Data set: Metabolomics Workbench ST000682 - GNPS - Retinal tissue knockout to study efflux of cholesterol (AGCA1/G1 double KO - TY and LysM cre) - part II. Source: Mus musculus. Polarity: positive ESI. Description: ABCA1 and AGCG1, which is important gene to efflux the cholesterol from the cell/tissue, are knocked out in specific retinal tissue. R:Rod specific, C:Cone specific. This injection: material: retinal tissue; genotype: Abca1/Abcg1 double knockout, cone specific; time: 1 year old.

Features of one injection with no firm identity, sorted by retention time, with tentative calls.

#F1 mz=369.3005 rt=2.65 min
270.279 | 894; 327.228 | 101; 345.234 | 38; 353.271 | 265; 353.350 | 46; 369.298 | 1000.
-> Tentative formulas, best first: C23H37N4+ 0.25. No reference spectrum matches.

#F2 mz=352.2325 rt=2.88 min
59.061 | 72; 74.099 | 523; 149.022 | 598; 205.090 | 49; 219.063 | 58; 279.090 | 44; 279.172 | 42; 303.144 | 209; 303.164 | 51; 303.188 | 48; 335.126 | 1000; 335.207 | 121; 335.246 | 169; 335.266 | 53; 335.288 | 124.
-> Mass differences fit NH3 to 335.207. Low-mass fragments fit 59.061 C2H7N2+. Formula: undetermined. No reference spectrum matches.

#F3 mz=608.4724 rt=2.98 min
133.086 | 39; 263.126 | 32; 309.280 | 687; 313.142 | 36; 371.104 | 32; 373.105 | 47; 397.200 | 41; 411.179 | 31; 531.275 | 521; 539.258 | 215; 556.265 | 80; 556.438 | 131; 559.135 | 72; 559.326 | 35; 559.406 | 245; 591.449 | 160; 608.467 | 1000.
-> Mass differences fit NH3 to 591.449. Low-mass fragments fit 133.086 C6H13O3+. Formula: undetermined. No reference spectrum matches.
